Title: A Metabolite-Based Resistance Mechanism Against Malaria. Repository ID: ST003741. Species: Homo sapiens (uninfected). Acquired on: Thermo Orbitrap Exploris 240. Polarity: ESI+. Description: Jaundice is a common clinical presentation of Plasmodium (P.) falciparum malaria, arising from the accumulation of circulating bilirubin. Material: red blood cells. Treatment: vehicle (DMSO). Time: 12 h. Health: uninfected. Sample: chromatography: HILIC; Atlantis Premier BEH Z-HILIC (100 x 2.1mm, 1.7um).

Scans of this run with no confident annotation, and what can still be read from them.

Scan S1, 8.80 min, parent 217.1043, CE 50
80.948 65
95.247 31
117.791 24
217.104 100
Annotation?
Reads as inorganic or metal-containing ion. This scan alone may not settle the call. Estimated probability 0.78.

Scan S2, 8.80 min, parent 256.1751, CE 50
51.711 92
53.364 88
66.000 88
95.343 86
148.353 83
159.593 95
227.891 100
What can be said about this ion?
Composition C10H26NO6+; not identified further. This ion alone may not settle the call. Much of the strong signal is not assigned to this ion.

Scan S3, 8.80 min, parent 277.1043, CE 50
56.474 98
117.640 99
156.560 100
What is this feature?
Tentative composition C10H22KO6+. This ion alone may not settle the call. Much of the strong signal is not assigned to this ion.

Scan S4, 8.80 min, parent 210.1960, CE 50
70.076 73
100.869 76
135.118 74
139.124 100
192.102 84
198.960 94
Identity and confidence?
Tentative composition C12H24N3+. This scan alone may not settle the call. Much of the strong signal is not assigned to this ion.

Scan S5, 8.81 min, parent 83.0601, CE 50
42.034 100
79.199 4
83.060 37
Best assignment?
Composition C4H7N2+; not identified further. This scan alone may not settle the call. Estimated probability 0.98.
Annotated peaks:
m/z 42.034 C2H4N+ (loss of C2H3N)
m/z 83.060 C4H7N2+ (precursor)

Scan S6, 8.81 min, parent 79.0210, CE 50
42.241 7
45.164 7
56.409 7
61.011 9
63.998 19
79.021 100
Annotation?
Best structure, with high confidence: Dimethyl sulfoxide, C[S+](C)[O-] (C2H6OS, [M+H]+). Estimated probability 0.90.
Possible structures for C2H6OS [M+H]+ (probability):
Dimethyl sulfoxide, C[S+](C)[O-]: 0.90
none of these: 0.10
Annotated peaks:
m/z 61.011 C2H5S+ (loss of H2O)
m/z 79.021 C2H7OS+ (precursor)

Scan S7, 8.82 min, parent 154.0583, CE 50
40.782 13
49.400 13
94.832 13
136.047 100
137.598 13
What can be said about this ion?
Composition C4H9N3NaO2+; not identified further. This scan alone may not settle the call. Estimated probability 0.98.
Possible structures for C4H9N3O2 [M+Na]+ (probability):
Creatine, CN(CC(=O)O)C(=N)N: 0.14
3-Guanidinopropionic acid, NC(N)=NCCC(=O)O: 0.04
none of these: 0.82
Annotated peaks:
m/z 136.047 C4H7N3NaO+ (loss of H2O)

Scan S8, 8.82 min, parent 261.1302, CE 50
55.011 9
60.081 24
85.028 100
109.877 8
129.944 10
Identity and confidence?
C10H22NaO6+; most likely C10H22O6 as [M+Na]+. No structure assigned. This ion alone may not settle the call. Estimated probability 0.83.
Annotated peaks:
m/z 85.028 C4H5O2+

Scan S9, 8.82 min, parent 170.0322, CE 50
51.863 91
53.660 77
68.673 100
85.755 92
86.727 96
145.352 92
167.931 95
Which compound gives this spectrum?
Composition C4H9KN3O2+; not identified further. This ion alone may not settle the call. Much of the strong signal is not assigned to this ion.

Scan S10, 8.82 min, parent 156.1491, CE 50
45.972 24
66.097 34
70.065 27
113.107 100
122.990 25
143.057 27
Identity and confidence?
C8H18N3+; most likely C8H17N3 as [M+H]+. No structure assigned. Estimated probability 0.86.
Possible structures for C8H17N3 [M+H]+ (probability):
1-[2-(aziridin-1-yl)ethyl]piperazine, C1CN(CCN2CC2)CCN1: 0.20
none of these: 0.80
Annotated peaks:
m/z 70.065 C4H8N+ (loss of C4H10N2)
m/z 113.107 C6H13N2+ (loss of C2H5N)

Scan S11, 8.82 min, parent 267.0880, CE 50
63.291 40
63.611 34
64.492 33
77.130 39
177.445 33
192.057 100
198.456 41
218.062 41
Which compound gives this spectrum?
Composition C9H16N4NaO2S+; not identified further. This ion alone may not settle the call. Much of the strong signal is not assigned to this ion.

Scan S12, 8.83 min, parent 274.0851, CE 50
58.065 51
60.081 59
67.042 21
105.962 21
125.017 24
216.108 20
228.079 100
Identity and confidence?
Tentative composition C10H16N3O4S+. Estimated probability 0.74.
Annotated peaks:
m/z 58.065 C3H8N+
m/z 60.081 C3H10N+
m/z 125.017 C5H5N2S+
m/z 228.079 C9H14N3O2S+ (loss of CH2O2)

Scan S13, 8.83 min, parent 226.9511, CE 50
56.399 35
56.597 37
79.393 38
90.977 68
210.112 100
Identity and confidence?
Reads as inorganic or metal-containing ion. This scan alone may not settle the call. Estimated probability 0.78.

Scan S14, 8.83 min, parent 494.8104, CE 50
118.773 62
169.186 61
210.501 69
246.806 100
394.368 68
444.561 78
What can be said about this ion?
Reads as inorganic or metal-containing ion. This scan alone may not settle the call. Estimated probability 0.78.

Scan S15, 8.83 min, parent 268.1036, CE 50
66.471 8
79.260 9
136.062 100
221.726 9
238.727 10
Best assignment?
C10H14N5O4+; most likely C10H13N5O4 as [M+H]+. No structure assigned. This scan alone may not settle the call. Estimated probability 0.70.
Possible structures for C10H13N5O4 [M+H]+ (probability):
Adenosine, Nc1ncnc2c1ncn2C1OC(CO)C(O)C1O: 0.39
2-(hydroxymethyl)-5-(2-imino-1H-purin-9-yl)oxolane-3,4-diol, N=c1nc2c(c[nH]1)ncn2C1OC(CO)C(O)C1O: 0.05
Nc1nncc2c1ncn2C1OC(CO)C(O)C1O: 0.03
none of these: 0.53
Annotated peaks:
m/z 136.062 C5H6N5+

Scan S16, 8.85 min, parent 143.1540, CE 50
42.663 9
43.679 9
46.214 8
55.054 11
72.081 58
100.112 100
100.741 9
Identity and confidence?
Composition C8H19N2+; not identified further. Estimated probability 1.00.
Annotated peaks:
m/z 55.054 C4H7+ (loss of C4H12N2)
m/z 72.081 C4H10N+ (loss of C4H9N)
m/z 100.112 C6H14N+ (loss of C2H5N)
